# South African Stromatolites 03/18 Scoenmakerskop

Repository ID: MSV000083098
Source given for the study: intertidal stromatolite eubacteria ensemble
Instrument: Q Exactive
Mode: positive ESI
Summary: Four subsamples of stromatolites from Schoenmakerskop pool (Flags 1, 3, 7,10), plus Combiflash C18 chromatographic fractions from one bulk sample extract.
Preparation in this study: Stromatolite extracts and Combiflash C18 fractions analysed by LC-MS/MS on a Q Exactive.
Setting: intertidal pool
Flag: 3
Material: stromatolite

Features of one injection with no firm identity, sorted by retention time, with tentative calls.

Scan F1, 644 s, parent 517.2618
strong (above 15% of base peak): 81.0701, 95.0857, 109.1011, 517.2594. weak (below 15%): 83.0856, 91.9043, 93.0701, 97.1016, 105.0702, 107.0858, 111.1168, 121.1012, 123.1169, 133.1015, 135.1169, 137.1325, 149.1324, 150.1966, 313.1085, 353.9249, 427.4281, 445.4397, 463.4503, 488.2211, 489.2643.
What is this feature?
Formula candidates: C29H41O6S+ (score 0.09, explains 83%). Small ions: 149.1324 C11H17+, 137.1325 C10H17+, 135.1169 C10H15+, 133.1015 C10H13+, 123.1169 C9H15+, 121.1012 C9H13+, 111.1168 C8H15+, 109.1011 C8H13+, 107.0858 C8H11+, 105.0702 C8H9+, 97.1016 C7H13+, 95.0857 C7H11+, 93.0701 C7H9+, 83.0856 C6H11+, 81.0701 C6H9+.

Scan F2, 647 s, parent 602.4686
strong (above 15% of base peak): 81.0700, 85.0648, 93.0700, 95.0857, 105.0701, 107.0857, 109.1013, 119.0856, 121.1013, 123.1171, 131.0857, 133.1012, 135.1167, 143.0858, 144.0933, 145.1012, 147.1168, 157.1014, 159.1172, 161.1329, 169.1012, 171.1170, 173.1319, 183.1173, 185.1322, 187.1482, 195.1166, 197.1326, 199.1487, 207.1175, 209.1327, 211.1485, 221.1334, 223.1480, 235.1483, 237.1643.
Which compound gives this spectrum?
Small ions: 173.1319 C13H17+, 171.1170 C13H15+, 169.1012 C13H13+, 161.1329 C12H17+, 159.1172 C12H15+, 157.1014 C12H13+, 147.1168 C11H15+, 145.1012 C11H13+, 143.0858 C11H11+, 135.1167 C10H15+, 133.1012 C10H13+, 131.0857 C10H11+, 123.1171 C9H15+, 121.1013 C9H13+, 119.0856 C9H11+, 109.1013 C8H13+, 107.0857 C8H11+, 105.0701 C8H9+, 95.0857 C7H11+, 93.0700 C7H9+, 81.0700 C6H9+.

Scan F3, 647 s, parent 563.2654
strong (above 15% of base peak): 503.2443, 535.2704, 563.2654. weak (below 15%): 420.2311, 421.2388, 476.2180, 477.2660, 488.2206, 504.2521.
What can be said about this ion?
Best ion formula, uncertain: C34H35N4O4+. Class: Tetrapyrroles and derivatives.
Annotated peaks: m/z 477.2660 C31H33N4O+; m/z 488.2206 C33H30NO3+; m/z 503.2443 C32H31N4O2+; m/z 535.2704 C33H35N4O3+; m/z 563.2654 C34H35N4O4+ precursor
Candidates for C34H34N4O4 [M+H]+, with the chance of each: C=CC1=C(C)c2cc3[nH]c(cc4nc(cc5[nH]c(cc1n2)c(C)c5CCC(=O)O)C(CCOC=O)=C4C)c(C)c3C=C 0.10; something else 0.90

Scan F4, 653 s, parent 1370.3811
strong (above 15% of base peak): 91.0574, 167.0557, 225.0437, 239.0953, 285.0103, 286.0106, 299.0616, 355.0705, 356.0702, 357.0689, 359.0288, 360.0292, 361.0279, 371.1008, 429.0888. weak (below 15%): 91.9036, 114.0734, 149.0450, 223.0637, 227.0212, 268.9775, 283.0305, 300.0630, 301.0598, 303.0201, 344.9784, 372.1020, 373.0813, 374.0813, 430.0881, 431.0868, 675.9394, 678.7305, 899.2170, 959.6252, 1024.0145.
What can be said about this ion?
Likely siloxane background ion.

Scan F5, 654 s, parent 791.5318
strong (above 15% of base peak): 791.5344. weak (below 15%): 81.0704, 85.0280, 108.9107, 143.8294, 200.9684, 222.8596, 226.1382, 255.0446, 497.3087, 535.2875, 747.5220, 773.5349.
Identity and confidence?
Small ions: 85.0280 C4H5O2+, 81.0704 C6H9+.

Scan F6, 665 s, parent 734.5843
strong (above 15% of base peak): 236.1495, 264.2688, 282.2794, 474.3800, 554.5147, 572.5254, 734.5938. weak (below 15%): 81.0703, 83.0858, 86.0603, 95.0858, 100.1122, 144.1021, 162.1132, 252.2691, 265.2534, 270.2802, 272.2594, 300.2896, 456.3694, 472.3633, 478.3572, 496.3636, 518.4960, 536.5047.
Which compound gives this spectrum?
Small ions: 144.1021 C7H14NO2+, 95.0858 C7H11+, 86.0603 C4H8NO+, 83.0858 C6H11+.

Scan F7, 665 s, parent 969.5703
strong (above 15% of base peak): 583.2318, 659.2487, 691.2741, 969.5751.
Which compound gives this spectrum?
Best ion formula, uncertain: C57H78N4NaO8+. Another ion of the same compound would help confirm this.
Annotated peaks: m/z 659.2487 C36H36N4NaO7+; m/z 969.5751 C57H78N4NaO8+ precursor

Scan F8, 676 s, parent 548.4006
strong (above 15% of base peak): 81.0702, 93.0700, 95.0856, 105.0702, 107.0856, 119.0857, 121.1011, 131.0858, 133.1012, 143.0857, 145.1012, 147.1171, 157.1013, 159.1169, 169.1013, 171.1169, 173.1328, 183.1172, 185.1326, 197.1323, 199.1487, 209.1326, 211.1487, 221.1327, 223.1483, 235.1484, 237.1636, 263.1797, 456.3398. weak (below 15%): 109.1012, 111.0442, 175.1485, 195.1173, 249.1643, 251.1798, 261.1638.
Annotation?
Small ions: 173.1328 C13H17+, 171.1169 C13H15+, 169.1013 C13H13+, 159.1169 C12H15+, 157.1013 C12H13+, 147.1171 C11H15+, 145.1012 C11H13+, 143.0857 C11H11+, 133.1012 C10H13+, 131.0858 C10H11+, 121.1011 C9H13+, 119.0857 C9H11+, 111.0442 C6H7O2+, 109.1012 C8H13+, 107.0856 C8H11+, 105.0702 C8H9+, 95.0856 C7H11+, 93.0700 C7H9+, 81.0702 C6H9+.

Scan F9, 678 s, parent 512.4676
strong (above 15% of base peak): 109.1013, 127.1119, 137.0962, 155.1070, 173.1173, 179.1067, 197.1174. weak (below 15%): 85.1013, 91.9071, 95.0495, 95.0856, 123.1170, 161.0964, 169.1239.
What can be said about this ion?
Likely formula C31H58O4 ([M+NH4]+, ion C31H62NO4+).
Annotated peaks: m/z 85.1013 C6H13+; m/z 95.0495 C6H7O+; m/z 95.0856 C7H11+; m/z 109.1013 C8H13+; m/z 123.1170 C9H15+; m/z 127.1119 C8H15O+; m/z 137.0962 C9H13O+; m/z 155.1070 C9H15O2+; m/z 161.0964 C11H13O+; m/z 173.1173 C9H17O3+; m/z 179.1067 C11H15O2+; m/z 197.1174 C11H17O3+

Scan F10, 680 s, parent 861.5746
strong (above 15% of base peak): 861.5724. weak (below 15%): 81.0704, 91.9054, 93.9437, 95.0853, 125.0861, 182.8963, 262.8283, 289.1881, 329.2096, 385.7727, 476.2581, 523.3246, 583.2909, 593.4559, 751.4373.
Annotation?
Small ions: 95.0853 C7H11+, 81.0704 C6H9+.

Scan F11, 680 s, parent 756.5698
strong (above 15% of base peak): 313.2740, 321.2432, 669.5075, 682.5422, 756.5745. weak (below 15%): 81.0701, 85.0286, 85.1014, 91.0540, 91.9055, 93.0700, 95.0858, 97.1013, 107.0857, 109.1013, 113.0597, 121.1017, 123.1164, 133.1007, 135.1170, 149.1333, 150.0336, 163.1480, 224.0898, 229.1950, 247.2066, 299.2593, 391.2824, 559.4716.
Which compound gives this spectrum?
Formula candidates: C46H79NO5P+ (score 0.15, explains 97%). Small ions: 163.1480 C12H19+, 149.1333 C11H17+, 135.1170 C10H15+, 121.1017 C9H13+, 109.1013 C8H13+, 95.0858 C7H11+, 93.0700 C7H9+, 85.1014 C6H13+, 81.0701 C6H9+.

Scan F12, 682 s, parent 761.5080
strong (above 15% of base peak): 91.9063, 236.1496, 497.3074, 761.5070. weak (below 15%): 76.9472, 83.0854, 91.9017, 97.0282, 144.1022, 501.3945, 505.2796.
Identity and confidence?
Small ions: 144.1022 C7H14NO2+, 83.0854 C6H11+.

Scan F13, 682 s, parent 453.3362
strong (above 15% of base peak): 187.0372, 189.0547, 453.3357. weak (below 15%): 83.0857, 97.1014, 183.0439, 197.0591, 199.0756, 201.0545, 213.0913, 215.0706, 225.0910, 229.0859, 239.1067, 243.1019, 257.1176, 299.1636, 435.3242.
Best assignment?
Best ion formula, uncertain: C30H45O3+.

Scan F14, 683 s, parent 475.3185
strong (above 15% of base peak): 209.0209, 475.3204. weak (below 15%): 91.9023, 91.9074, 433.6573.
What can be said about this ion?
Best ion formula, uncertain: C30H44NaO3+. Another ion of the same compound would help confirm this.
Annotated peaks: m/z 209.0209 C11H6NaO3+; m/z 475.3204 C30H44NaO3+ precursor

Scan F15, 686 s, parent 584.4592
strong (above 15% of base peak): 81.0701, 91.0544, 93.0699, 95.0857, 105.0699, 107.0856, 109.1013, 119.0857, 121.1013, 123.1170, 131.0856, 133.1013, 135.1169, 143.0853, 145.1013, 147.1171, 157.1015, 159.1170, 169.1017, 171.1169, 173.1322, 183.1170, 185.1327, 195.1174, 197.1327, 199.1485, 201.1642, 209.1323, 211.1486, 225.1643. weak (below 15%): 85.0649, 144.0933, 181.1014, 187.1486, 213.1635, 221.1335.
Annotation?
Formula candidates: C37H63NO2P+ (score 0.13, explains 100%). Small ions: 173.1322 C13H17+, 171.1169 C13H15+, 169.1017 C13H13+, 159.1170 C12H15+, 157.1015 C12H13+, 147.1171 C11H15+, 145.1013 C11H13+, 143.0853 C11H11+, 135.1169 C10H15+, 133.1013 C10H13+, 131.0856 C10H11+, 123.1170 C9H15+, 121.1013 C9H13+, 119.0857 C9H11+, 109.1013 C8H13+, 107.0856 C8H11+, 105.0699 C8H9+, 95.0857 C7H11+, 93.0699 C7H9+, 91.0544 C7H7+, 85.0649 C5H9O+, 81.0701 C6H9+. Possible markers: 91.0544 (benzyl or tropylium).

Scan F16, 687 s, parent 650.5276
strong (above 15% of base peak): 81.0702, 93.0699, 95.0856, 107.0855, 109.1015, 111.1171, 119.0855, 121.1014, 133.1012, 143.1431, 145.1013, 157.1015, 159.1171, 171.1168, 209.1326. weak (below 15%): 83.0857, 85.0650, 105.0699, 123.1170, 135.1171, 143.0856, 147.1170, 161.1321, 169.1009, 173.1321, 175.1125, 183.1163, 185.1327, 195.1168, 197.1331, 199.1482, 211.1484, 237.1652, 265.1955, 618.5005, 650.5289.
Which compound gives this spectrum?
Formula candidates: C39H73NO4P+ (score 0.23, explains 100%). Precursor loses CH4O to 618.5005. Small ions: 173.1321 C13H17+, 171.1168 C13H15+, 169.1009 C13H13+, 161.1321 C12H17+, 159.1171 C12H15+, 157.1015 C12H13+, 147.1170 C11H15+, 145.1013 C11H13+, 143.0856 C11H11+, 135.1171 C10H15+, 133.1012 C10H13+, 123.1170 C9H15+, 121.1014 C9H13+, 119.0855 C9H11+, 111.1171 C8H15+, 109.1015 C8H13+, 107.0855 C8H11+, 105.0699 C8H9+, 95.0856 C7H11+, 93.0699 C7H9+, 85.0650 C5H9O+, 83.0857 C6H11+, 81.0702 C6H9+.
